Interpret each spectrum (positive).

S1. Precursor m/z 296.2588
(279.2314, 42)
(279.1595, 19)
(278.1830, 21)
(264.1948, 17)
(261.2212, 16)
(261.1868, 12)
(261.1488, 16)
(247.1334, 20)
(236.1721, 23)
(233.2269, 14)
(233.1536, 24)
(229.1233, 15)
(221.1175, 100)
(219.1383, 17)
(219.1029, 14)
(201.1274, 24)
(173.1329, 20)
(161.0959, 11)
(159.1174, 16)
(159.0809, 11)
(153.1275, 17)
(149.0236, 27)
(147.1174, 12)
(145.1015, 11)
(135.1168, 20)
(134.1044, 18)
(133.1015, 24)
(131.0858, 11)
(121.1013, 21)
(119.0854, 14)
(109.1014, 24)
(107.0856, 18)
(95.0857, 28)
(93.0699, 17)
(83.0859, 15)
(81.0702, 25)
Best ion formula, uncertain: C18H34NO2+. Some main peaks are unassigned, so the spectrum may be mixed. Retention 9.4 min.

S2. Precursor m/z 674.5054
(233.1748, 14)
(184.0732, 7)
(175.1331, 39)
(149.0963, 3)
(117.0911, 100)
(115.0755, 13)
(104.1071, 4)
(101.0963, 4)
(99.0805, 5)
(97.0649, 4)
Likely PPG (11), CC(O)COC(C)COC(C)COC(C)COC(C)COC(C)COC(C)COC(C)COC(C)COC(C)COC(C)CO or a close isomer (C33H68O12, [M+NH4]+). Likely class: Organooxygen compounds. Estimated probability 0.81. Retention 9.4 min.
Annotated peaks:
  m/z 97.0649 C6H9O+
  m/z 99.0805 C6H11O+
  m/z 101.0963 C6H13O+
  m/z 115.0755 C6H11O2+
  m/z 117.0911 C6H13O2+
  m/z 175.1331 C9H19O3+
  m/z 233.1748 C12H25O4+
Structure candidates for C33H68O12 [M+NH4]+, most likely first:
  0.42 PPG (11), CC(O)COC(C)COC(C)COC(C)COC(C)COC(C)COC(C)COC(C)COC(C)COC(C)COC(C)CO
  0.58 not listed

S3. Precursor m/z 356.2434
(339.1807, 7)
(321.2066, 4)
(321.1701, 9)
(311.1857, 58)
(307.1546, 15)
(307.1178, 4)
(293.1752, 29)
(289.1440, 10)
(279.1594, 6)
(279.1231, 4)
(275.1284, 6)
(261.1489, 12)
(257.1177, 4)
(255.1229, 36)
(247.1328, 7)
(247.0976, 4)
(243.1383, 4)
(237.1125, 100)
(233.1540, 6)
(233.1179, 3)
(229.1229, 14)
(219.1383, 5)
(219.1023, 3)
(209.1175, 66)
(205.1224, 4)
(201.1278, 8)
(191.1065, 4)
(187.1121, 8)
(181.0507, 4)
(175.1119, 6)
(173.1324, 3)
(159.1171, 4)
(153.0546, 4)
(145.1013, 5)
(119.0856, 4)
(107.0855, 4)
Best ion formula, uncertain: C19H34NO5+. Estimated probability 0.76. Retention 9.2 min.
Annotated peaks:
  m/z 145.1013 C11H13+
  m/z 159.1171 C12H15+ loss of C7H19NO5
  m/z 175.1119 C12H15O+ loss of C7H19NO4
  m/z 187.1121 C13H15O+ loss of C6H19NO4
  m/z 191.1065 C12H15O2+ loss of C7H19NO3
  m/z 209.1175 C12H17O3+ loss of C7H17NO2
  m/z 243.1383 C16H19O2+ loss of C3H15NO3
  m/z 255.1229 C13H19O5+ loss of C6H15N
  m/z 261.1489 C16H21O3+ loss of C3H13NO2
  m/z 279.1594 C16H23O4+ loss of C3H11NO
  m/z 293.1752 C17H25O4+ loss of C2H9NO
  m/z 311.1857 C17H27O5+ loss of C2H7N
  m/z 321.2066 C19H29O4+ loss of H2O + NH3

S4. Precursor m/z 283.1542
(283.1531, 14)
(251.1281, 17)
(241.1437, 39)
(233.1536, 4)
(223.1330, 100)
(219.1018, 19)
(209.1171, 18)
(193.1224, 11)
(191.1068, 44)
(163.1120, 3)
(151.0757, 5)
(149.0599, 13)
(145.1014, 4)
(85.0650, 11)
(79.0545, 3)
Likely formula C15H22O5 ([M+H]+, ion C15H23O5+). Estimated probability 0.87. Retention 9.3 min.
Annotated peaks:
  m/z 85.0650 C5H9O+ loss of C10H14O4
  m/z 149.0599 C9H9O2+ loss of C6H14O3
  m/z 151.0757 C9H11O2+ loss of C6H12O3
  m/z 191.1068 C12H15O2+ loss of C3H8O3
  m/z 193.1224 C12H17O2+ loss of C3H6O3
  m/z 209.1171 C12H17O3+ loss of C3H6O2
  m/z 219.1018 C13H15O3+ loss of C2H8O2
  m/z 223.1330 C13H19O3+ loss of C2H4O2
  m/z 241.1437 C13H21O4+ loss of C2H2O
  m/z 251.1281 C14H19O4+ loss of CH4O
  m/z 283.1531 C15H23O5+ (precursor)

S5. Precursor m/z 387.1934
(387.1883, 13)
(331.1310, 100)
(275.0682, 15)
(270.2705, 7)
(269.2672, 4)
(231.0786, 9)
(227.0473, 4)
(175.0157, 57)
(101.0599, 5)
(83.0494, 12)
Likely formula C21H26N2O5 ([M+H]+, ion C21H27N2O5+). Retention 9.4 min.

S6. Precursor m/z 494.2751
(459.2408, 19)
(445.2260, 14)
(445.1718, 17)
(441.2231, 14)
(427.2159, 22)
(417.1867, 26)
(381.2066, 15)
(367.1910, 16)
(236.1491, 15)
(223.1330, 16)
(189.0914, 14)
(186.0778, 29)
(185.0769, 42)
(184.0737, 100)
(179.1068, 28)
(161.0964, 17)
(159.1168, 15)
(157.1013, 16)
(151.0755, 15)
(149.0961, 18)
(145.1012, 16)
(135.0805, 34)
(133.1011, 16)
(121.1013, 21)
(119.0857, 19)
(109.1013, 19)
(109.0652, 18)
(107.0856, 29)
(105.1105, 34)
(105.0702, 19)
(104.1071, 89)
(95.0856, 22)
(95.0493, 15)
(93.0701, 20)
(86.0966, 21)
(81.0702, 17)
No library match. No formula scored well. Low-mass fragments fit 159.1168 C12H15+, 157.1013 C12H13+, 151.0755 C9H11O2+, 149.0961 C10H13O+, 145.1012 C11H13+, 135.0805 C9H11O+, 133.1011 C10H13+, 121.1013 C9H13+, 119.0857 C9H11+, 109.1013 C8H13+, 109.0652 C7H9O+, 107.0856 C8H11+, 105.0702 C8H9+, 104.1071 C5H14NO+, 95.0856 C7H11+, 95.0493 C6H7O+, 93.0701 C7H9+, 86.0966 C5H12N+, 81.0702 C6H9+. Possible markers: 104.1071 (choline). Retention 9.3 min.

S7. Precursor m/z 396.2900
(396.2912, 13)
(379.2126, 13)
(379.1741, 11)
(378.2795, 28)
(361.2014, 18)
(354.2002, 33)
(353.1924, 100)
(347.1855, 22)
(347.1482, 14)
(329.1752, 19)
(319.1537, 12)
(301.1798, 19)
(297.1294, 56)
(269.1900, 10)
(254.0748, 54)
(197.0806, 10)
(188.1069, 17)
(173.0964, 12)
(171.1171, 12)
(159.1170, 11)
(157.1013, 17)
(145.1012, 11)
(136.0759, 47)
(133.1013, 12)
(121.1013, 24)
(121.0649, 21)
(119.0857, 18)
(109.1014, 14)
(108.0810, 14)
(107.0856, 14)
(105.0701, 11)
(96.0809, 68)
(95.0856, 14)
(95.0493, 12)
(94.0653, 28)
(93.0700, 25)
Composition C26H38NO2+; not identified further. This scan alone may not settle the call. Estimated probability 0.97. Retention 9.3 min.
Annotated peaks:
  m/z 93.0700 C7H9+
  m/z 94.0653 C6H8N+
  m/z 95.0493 C6H7O+
  m/z 95.0856 C7H11+
  m/z 96.0809 C6H10N+
  m/z 105.0701 C8H9+
  m/z 107.0856 C8H11+
  m/z 108.0810 C7H10N+
  m/z 109.1014 C8H13+
  m/z 119.0857 C9H11+
  m/z 121.0649 C8H9O+
  m/z 121.1013 C9H13+
  m/z 133.1013 C10H13+
  m/z 136.0759 C8H10NO+
  m/z 145.1012 C11H13+
  m/z 157.1013 C12H13+
  m/z 159.1170 C12H15+
  m/z 171.1171 C13H15+
  m/z 173.0964 C12H13O+
  m/z 188.1069 C12H14NO+
  m/z 269.1900 C19H25O+ loss of C7H13NO
  m/z 378.2795 C26H36NO+ loss of H2O
  m/z 396.2912 C26H38NO2+ (precursor)

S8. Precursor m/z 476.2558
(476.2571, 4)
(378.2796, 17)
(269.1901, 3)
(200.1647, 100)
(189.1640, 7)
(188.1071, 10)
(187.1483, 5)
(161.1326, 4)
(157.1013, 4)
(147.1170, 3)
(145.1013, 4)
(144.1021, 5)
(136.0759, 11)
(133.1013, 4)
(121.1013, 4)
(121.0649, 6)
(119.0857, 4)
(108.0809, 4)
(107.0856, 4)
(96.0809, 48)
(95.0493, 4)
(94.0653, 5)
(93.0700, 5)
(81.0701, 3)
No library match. Formula candidates: C26H39NO5P+ (100% of fragment height). Precursor loses H3PO4 to 378.2796. Low-mass fragments fit 136.0759 C8H10NO+, 121.0649 C8H9O+, 96.0809 C6H10N+, 94.0653 C6H8N+, 93.0700 C7H9+. Retention 9.3 min.

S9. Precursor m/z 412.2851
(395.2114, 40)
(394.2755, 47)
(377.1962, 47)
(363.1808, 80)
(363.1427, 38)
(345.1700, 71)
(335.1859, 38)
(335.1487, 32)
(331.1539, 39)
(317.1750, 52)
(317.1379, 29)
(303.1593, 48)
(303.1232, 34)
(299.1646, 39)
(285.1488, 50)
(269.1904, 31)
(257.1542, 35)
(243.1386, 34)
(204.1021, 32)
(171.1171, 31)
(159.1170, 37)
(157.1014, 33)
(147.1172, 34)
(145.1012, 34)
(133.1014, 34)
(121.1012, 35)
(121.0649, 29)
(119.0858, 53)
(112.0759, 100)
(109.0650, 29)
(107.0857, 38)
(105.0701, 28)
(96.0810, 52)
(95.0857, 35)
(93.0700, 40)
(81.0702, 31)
Best ion formula, uncertain: C26H38NO3+. Estimated probability 0.72. Retention 9.1 min.
Annotated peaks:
  m/z 81.0702 C6H9+
  m/z 93.0700 C7H9+
  m/z 95.0857 C7H11+
  m/z 96.0810 C6H10N+
  m/z 105.0701 C8H9+
  m/z 107.0857 C8H11+
  m/z 109.0650 C7H9O+
  m/z 112.0759 C6H10NO+
  m/z 119.0858 C9H11+
  m/z 121.0649 C8H9O+
  m/z 121.1012 C9H13+
  m/z 133.1014 C10H13+
  m/z 145.1012 C11H13+
  m/z 147.1172 C11H15+
  m/z 157.1014 C12H13+
  m/z 159.1170 C12H15+
  m/z 171.1171 C13H15+
  m/z 204.1021 C12H14NO2+
  m/z 243.1386 C16H19O2+ loss of C10H19NO
  m/z 257.1542 C17H21O2+ loss of C9H17NO
  m/z 269.1904 C19H25O+ loss of C7H13NO2
  m/z 285.1488 C18H21O3+ loss of C8H17N
  m/z 299.1646 C19H23O3+ loss of C7H15N
  m/z 394.2755 C26H36NO2+ loss of H2O

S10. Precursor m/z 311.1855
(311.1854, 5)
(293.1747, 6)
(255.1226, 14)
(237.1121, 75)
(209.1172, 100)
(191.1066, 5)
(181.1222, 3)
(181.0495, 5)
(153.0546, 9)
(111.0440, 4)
Best ion formula, uncertain: C17H27O5+. Estimated probability 0.83. Retention 9.1 min.
Annotated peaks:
  m/z 111.0440 C6H7O2+
  m/z 153.0546 C8H9O3+ loss of C9H18O2
  m/z 181.0495 C9H9O4+ loss of C8H18O
  m/z 191.1066 C12H15O2+ loss of C5H12O3
  m/z 209.1172 C12H17O3+ loss of C5H10O2
  m/z 237.1121 C13H17O4+ loss of C4H10O
  m/z 255.1226 C13H19O5+ loss of C4H8
  m/z 293.1747 C17H25O4+ loss of H2O
  m/z 311.1854 C17H27O5+ (precursor)

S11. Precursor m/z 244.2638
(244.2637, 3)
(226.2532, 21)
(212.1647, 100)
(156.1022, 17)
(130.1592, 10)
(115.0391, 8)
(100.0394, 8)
Composition C15H34NO+; not identified further. Some main peaks are unassigned, so the spectrum may be mixed. Retention 9.2 min.

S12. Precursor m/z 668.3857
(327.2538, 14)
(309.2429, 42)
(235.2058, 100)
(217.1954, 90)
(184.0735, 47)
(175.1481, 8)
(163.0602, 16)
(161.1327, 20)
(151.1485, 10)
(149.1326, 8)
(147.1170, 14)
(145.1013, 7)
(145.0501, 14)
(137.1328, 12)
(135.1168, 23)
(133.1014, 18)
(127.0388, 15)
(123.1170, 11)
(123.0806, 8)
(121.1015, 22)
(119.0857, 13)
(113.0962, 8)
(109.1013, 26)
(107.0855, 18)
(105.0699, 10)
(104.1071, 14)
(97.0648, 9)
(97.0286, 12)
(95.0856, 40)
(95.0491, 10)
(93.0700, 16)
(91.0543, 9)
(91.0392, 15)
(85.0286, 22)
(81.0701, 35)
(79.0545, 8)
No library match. No formula scored well. Low-mass fragments fit 163.0602 C6H11O5+, 161.1327 C12H17+, 151.1485 C11H19+, 149.1326 C11H17+, 147.1170 C11H15+, 145.1013 C11H13+, 145.0501 C6H9O4+, 137.1328 C10H17+, 135.1168 C10H15+, 133.1014 C10H13+, 127.0388 C6H7O3+, 123.1170 C9H15+, 123.0806 C8H11O+, 121.1015 C9H13+, 119.0857 C9H11+, 113.0962 C7H13O+, 109.1013 C8H13+, 107.0855 C8H11+, 105.0699 C8H9+, 104.1071 C5H14NO+, 97.0648 C6H9O+, 97.0286 C5H5O2+, 95.0856 C7H11+, 95.0491 C6H7O+, 93.0700 C7H9+, 91.0543 C7H7+, 91.0392 C3H7O3+, 85.0286 C4H5O2+, 81.0701 C6H9+, 79.0545 C6H7+. Possible markers: 163.0602 (hexose oxonium). Retention 9.3 min.

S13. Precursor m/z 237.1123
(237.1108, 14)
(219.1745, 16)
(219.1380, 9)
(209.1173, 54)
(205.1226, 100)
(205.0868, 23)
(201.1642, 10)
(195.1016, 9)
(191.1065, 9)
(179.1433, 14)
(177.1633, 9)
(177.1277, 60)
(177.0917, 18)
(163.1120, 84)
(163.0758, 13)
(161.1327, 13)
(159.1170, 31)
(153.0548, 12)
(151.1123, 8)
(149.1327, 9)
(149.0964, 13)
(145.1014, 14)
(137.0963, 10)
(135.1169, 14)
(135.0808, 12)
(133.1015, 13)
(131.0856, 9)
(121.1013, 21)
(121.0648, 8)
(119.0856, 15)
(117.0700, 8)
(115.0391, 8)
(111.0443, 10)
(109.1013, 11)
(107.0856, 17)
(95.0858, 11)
Composition C13H17O4+; not identified further. Estimated probability 0.99. Retention 9.2 min.
Annotated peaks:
  m/z 95.0858 C7H11+ loss of C6H6O4
  m/z 107.0856 C8H11+ loss of C5H6O4
  m/z 109.1013 C8H13+ loss of C5H4O4
  m/z 111.0443 C6H7O2+ loss of C7H10O2
  m/z 115.0391 C5H7O3+ loss of C8H10O
  m/z 117.0700 C9H9+ loss of C4H8O4
  m/z 119.0856 C9H11+ loss of C4H6O4
  m/z 121.0648 C8H9O+ loss of C5H8O3
  m/z 121.1013 C9H13+ loss of C4H4O4
  m/z 131.0856 C10H11+ loss of C3H6O4
  m/z 133.1015 C10H13+ loss of C3H4O4
  m/z 135.0808 C9H11O+ loss of C4H6O3
  m/z 135.1169 C10H15+ loss of C3H2O4
  m/z 137.0963 C9H13O+ loss of C4H4O3
  m/z 145.1014 C11H13+ loss of C2H4O4
  m/z 149.0964 C10H13O+ loss of C3H4O3
  m/z 149.1327 C11H17+ loss of C2O4
  m/z 151.1123 C10H15O+ loss of C3H2O3
  m/z 153.0548 C8H9O3+ loss of C5H8O
  m/z 159.1170 C12H15+ loss of CH2O4
  m/z 163.0758 C10H11O2+ loss of C3H6O2
  m/z 163.1120 C11H15O+ loss of C2H2O3
  m/z 177.0917 C11H13O2+ loss of C2H4O2
  m/z 191.1065 C12H15O2+ loss of CH2O2
  m/z 195.1016 C11H15O3+ loss of C2H2O
  m/z 205.0868 C12H13O3+ loss of CH4O
  m/z 209.1173 C12H17O3+ loss of CO
  m/z 237.1108 C13H17O4+ (precursor)

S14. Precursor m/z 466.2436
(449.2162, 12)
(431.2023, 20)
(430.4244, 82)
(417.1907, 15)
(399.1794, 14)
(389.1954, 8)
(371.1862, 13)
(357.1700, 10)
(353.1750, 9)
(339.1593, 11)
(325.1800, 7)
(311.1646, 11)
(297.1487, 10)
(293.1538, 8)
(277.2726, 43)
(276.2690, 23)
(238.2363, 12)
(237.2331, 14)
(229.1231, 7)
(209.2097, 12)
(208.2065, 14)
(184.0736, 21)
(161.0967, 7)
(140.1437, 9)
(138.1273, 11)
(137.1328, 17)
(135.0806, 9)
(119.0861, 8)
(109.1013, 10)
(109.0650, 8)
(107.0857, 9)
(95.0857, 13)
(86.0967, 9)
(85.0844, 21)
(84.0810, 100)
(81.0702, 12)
Best ion formula, uncertain: C24H36NO8+. Retention 9.1 min.

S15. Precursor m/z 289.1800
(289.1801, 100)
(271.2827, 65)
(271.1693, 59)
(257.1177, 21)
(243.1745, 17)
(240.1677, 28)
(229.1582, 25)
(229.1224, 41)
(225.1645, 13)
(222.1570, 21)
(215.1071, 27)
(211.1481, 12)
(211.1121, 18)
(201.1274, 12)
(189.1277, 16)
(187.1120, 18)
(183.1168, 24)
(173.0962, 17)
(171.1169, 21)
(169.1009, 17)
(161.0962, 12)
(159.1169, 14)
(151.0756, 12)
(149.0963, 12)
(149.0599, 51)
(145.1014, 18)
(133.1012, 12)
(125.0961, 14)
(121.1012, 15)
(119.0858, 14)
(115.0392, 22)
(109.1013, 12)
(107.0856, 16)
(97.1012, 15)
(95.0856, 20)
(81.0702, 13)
Composition C18H25O3+; not identified further. Estimated probability 0.98. Retention 9.3 min.
Annotated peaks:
  m/z 81.0702 C6H9+
  m/z 95.0856 C7H11+ loss of C11H14O3
  m/z 97.1012 C7H13+ loss of C11H12O3
  m/z 107.0856 C8H11+ loss of C10H14O3
  m/z 109.1013 C8H13+ loss of C10H12O3
  m/z 115.0392 C5H7O3+ loss of C13H18
  m/z 119.0858 C9H11+ loss of C9H14O3
  m/z 121.1012 C9H13+ loss of C9H12O3
  m/z 125.0961 C8H13O+ loss of C10H12O2
  m/z 133.1012 C10H13+ loss of C8H12O3
  m/z 145.1014 C11H13+ loss of C7H12O3
  m/z 149.0599 C9H9O2+ loss of C9H16O
  m/z 149.0963 C10H13O+ loss of C8H12O2
  m/z 151.0756 C9H11O2+ loss of C9H14O
  m/z 159.1169 C12H15+ loss of C6H10O3
  m/z 161.0962 C11H13O+ loss of C7H12O2
  m/z 169.1009 C13H13+ loss of C5H12O3
  m/z 171.1169 C13H15+ loss of C5H10O3
  m/z 173.0962 C12H13O+ loss of C6H12O2
  m/z 183.1168 C14H15+ loss of C4H10O3
  m/z 187.1120 C13H15O+ loss of C5H10O2
  m/z 189.1277 C13H17O+ loss of C5H8O2
  m/z 201.1274 C14H17O+ loss of C4H8O2
  m/z 211.1121 C15H15O+ loss of C3H10O2
  m/z 211.1481 C16H19+ loss of C2H6O3
  m/z 215.1071 C14H15O2+ loss of C4H10O
  m/z 225.1645 C17H21+ loss of CH2O2 + H2O
  m/z 229.1224 C15H17O2+ loss of C3H8O
  m/z 229.1582 C16H21O+ loss of C2H4O2
  m/z 243.1745 C17H23O+ loss of CH2O2
  m/z 271.1693 C18H23O2+ loss of H2O
  m/z 289.1801 C18H25O3+ (precursor)

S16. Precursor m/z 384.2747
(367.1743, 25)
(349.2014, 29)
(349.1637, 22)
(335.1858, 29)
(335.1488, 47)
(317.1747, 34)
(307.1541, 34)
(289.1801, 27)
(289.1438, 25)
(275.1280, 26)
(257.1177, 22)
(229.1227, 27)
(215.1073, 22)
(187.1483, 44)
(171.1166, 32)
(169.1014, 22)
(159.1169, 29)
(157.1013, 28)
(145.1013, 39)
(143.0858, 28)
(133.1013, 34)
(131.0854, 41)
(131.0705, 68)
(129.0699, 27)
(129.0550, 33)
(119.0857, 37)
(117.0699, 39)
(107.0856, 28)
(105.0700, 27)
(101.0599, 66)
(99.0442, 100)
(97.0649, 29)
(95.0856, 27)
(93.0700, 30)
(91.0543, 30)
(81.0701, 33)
Tentatively the lipid FA 20:4;O3 methyl ester (C21H34O5, [M+NH4]+). Estimated probability 0.67. Retention 9.2 min.
Annotated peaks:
  m/z 81.0701 C6H9+
  m/z 91.0543 C7H7+
  m/z 93.0700 C7H9+
  m/z 95.0856 C7H11+
  m/z 97.0649 C6H9O+
  m/z 99.0442 C5H7O2+
  m/z 101.0599 C5H9O2+
  m/z 105.0700 C8H9+
  m/z 107.0856 C8H11+
  m/z 117.0699 C9H9+
  m/z 119.0857 C9H11+
  m/z 129.0550 C6H9O3+
  m/z 129.0699 C10H9+
  m/z 131.0705 C6H11O3+
  m/z 131.0854 C10H11+
  m/z 133.1013 C10H13+
  m/z 143.0858 C11H11+
  m/z 145.1013 C11H13+
  m/z 157.1013 C12H13+
  m/z 159.1169 C12H15+
  m/z 169.1014 C13H13+
  m/z 171.1166 C13H15+
  m/z 187.1483 C14H19+ loss of C7H19NO5
  m/z 289.1801 C18H25O3+ loss of C3H13NO2

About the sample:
Source given for the study: Ocean Environmental Samples
MS platform: Q Exactive
This injection: method: Q Exactive LC-MS
Project: 220420 PlumesBlooms EnvMetabOrbi
Keywords: Ocean
Accession: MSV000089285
